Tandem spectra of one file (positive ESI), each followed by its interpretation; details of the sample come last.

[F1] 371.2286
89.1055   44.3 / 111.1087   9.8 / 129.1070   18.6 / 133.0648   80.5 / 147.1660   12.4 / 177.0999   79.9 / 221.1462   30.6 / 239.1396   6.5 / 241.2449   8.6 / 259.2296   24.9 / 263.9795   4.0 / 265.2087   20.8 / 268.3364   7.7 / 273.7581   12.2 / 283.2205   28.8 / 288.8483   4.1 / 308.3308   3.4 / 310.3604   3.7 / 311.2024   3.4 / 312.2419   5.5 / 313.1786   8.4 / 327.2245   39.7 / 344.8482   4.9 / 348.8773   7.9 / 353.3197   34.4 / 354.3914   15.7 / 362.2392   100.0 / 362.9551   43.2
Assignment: Best ion formula, uncertain: C16H35O9+. This scan alone may not settle the call. Some main peaks are unassigned, so the spectrum may be mixed. Retention time: 2.6 min.

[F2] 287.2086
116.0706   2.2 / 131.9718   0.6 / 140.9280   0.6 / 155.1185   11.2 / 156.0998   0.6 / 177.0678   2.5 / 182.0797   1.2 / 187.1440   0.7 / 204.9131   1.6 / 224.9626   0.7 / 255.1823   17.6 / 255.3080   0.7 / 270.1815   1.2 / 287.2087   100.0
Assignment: Mass differences fit CH4O to 255.1823. Ranked ion formulas (unconfirmed): C13H27N4O3+ 0.95. Top candidate: [M+H]+ of C13H26N4O3. Under C13H27N4O3+: fragments: 270.1815 C13H24N3O3+, 255.1823 C12H23N4O2+, 155.1185 C8H15N2O+, 116.0706 C5H10NO2+. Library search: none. Retention time: 2.7 min.

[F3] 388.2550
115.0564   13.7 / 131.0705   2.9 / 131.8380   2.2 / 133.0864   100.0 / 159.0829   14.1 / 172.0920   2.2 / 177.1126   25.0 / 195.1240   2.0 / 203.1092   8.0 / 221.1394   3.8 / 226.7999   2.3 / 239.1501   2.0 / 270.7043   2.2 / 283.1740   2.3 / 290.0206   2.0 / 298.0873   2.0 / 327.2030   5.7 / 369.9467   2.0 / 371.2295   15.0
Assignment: Likely Octaethylene glycol, OCCOCCOCCOCCOCCOCCOCCOCCO (C16H34O9, [M+NH4]+). Class: Organooxygen compounds. Retention time: 2.6 min.
Assigned peaks: 133.0864: C6H13O3+ from *CCOCCOCCO; 177.1126: C8H17O4+ from *CCOCCOCCOCCO; 327.2030: C14H31O8+ from *OCCOCCOCCOCCOCCOCCOCCO; 371.2295: C16H35O9+ (NH3 lost)
Chance of each structure for C16H34O9 [M+NH4]+: Octaethylene glycol, OCCOCCOCCOCCOCCOCCOCCOCCO: 0.89; something else: 0.11

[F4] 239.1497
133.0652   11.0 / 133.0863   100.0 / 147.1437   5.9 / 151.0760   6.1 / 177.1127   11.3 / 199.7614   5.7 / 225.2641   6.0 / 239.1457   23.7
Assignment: [M+H]+ of C10H22O6; a weak lead is pentaethylene glycol, OCCOCCOCCOCCOCCO or something close to it. Retention time: 2.8 min.
Assigned peaks: 133.0863: C6H13O3+; 151.0760: C9H11O2+ (CH12O4 lost); 177.1127: C8H17O4+ (C2H6O2 lost)
Chance of each structure for C10H22O6 [M+H]+: pentaethylene glycol, OCCOCCOCCOCCOCCO: 0.49; something else: 0.51

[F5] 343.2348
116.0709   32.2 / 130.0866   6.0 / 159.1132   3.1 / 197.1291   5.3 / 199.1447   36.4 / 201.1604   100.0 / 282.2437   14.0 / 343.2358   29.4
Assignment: Ranked ion formulas (unconfirmed): C16H31N4O4+ 0.78. Top candidate: [M+H]+ of C16H30N4O4. Under C16H31N4O4+: peaks explained: 201.1604 C10H21N2O2+, 199.1447 C10H19N2O2+, 197.1291 C10H17N2O2+, 130.0866 C6H12NO2+, 116.0709 C5H10NO2+. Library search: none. Retention time: 2.9 min.

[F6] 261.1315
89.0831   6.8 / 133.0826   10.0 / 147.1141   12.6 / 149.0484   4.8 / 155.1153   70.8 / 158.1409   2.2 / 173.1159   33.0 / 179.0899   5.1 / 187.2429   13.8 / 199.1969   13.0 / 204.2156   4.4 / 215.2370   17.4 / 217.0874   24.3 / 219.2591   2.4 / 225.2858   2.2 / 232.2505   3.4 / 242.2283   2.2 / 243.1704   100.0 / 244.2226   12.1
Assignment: Best ion formula, uncertain: C10H22NaO6+. This scan alone may not settle the call. Some main peaks are unassigned, so the spectrum may be mixed. Retention time: 2.7 min.

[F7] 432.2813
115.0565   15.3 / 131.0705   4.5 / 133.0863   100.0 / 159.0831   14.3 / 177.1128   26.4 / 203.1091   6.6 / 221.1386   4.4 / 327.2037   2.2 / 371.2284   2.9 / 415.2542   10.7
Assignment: Likely Nonaethylene glycol, OCCOCCOCCOCCOCCOCCOCCOCCOCCO (C18H38O10, [M+NH4]+). Class: Organooxygen compounds. Retention time: 2.6 min.
Assigned peaks: 131.0705: C6H11O3+; 133.0863: C6H13O3+ from *CCOCCOCCO; 177.1128: C8H17O4+ from *CCOCCOCCOCCO; 221.1386: C10H21O5+ from *CCOCCOCCOCCOCCO; 415.2542: C18H39O10+ (NH3 lost)
Chance of each structure for C18H38O10 [M+NH4]+: Nonaethylene glycol, OCCOCCOCCOCCOCCOCCOCCOCCOCCO: 0.90; something else: 0.10

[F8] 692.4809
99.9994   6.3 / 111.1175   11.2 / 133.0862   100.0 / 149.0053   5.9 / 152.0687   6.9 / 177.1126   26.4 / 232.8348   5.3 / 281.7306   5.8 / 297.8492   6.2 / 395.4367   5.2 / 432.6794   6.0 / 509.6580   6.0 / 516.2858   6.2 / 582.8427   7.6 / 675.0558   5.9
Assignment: Small ions: 133.0862 C6H13O3+, 111.1175 C8H15+. No confident formula. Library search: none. Retention time: 3.0 min.

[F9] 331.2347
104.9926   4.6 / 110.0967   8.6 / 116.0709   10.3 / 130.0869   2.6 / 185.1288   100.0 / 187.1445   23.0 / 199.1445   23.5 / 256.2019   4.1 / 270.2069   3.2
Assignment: Ranked ion formulas (unconfirmed): C15H31N4O4+ 0.89. Top candidate: [M+H]+ of C15H30N4O4. Under C15H31N4O4+: fragments: 256.2019 C13H26N3O2+, 199.1445 C10H19N2O2+, 187.1445 C9H19N2O2+, 185.1288 C9H17N2O2+, 116.0709 C5H10NO2+, 110.0967 C7H12N+. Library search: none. Retention time: 2.7 min.

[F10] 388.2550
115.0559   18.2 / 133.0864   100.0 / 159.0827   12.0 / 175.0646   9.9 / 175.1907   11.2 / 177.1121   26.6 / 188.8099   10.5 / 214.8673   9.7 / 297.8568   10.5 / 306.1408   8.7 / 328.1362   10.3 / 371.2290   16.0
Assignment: Likely Octaethylene glycol, OCCOCCOCCOCCOCCOCCOCCOCCO (C16H34O9, [M+NH4]+). This scan alone may not settle the call. Retention time: 2.8 min.
Assigned peaks: 133.0864: C6H13O3+ from *CCOCCOCCO; 177.1121: C8H17O4+ from *CCOCCOCCOCCO; 371.2290: C16H35O9+ (NH3 lost)
Chance of each structure for C16H34O9 [M+NH4]+: Octaethylene glycol, OCCOCCOCCOCCOCCOCCOCCOCCO: 0.72; something else: 0.28

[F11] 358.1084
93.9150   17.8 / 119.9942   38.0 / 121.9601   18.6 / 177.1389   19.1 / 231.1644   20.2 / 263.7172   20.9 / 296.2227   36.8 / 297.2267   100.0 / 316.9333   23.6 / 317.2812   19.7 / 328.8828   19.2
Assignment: Best ion formula, uncertain: C16H22Cl2N3O2+. Retention time: 2.9 min.

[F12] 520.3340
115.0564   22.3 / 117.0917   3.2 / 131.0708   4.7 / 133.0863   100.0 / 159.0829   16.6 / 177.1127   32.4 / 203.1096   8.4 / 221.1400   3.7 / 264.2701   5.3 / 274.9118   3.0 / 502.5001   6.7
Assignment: Likely undecaethylene glycol, OCCOCCOCCOCCOCCOCCOCCOCCOCCOCCOCCO (C22H46O12, [M+NH4]+). Class: Organooxygen compounds. Retention time: 2.6 min.
Assigned peaks: 131.0708: C6H11O3+; 133.0863: C6H13O3+ from *CCOCCOCCO; 177.1127: C8H17O4+ from *CCOCCOCCOCCO; 264.2701: C18H34N+
Chance of each structure for C22H46O12 [M+NH4]+: undecaethylene glycol, OCCOCCOCCOCCOCCOCCOCCOCCOCCOCCOCCO: 0.80; something else: 0.20

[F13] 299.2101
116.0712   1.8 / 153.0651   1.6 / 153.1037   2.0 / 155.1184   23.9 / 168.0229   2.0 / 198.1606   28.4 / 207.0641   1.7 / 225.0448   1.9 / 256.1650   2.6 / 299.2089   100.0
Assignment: Small ions: 155.1184 C8H15N2O+, 116.0712 C5H10NO2+. No confident formula. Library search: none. Retention time: 2.9 min.

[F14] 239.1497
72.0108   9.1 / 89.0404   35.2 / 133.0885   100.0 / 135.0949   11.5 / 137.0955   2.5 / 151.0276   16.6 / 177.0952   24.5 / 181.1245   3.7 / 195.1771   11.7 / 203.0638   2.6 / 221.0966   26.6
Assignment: Ion formula C10H23O6+; adduct and structure open. This scan alone may not settle the call. Some main peaks are unassigned, so the spectrum may be mixed. Retention time: 2.8 min.

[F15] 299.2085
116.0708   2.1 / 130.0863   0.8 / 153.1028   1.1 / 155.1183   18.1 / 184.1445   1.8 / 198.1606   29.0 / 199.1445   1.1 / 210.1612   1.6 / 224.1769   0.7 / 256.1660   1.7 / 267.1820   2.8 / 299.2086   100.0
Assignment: Ranked ion formulas (unconfirmed): C14H27N4O3+ 0.77. Top candidate: [M+H]+ of C14H26N4O3. Under C14H27N4O3+: fragment formulas: 267.1820 C13H23N4O2+, 256.1660 C12H22N3O3+, 210.1612 C11H20N3O+, 198.1606 C10H20N3O+, 184.1445 C9H18N3O+, 155.1183 C8H15N2O+, 116.0708 C5H10NO2+. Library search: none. Retention time: 2.7 min.

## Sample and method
Organism: Homo sapiens
Instrument: LTQ Orbitrap Velos
Study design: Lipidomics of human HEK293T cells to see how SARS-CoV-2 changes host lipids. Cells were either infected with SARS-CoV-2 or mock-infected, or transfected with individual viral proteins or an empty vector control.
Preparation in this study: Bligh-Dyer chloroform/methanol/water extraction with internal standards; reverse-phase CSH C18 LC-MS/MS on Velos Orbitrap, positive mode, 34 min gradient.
This injection: treatment: viral protein NSP4 plasmid; material: cells; time: 48 h; strain: HEK293T
Title: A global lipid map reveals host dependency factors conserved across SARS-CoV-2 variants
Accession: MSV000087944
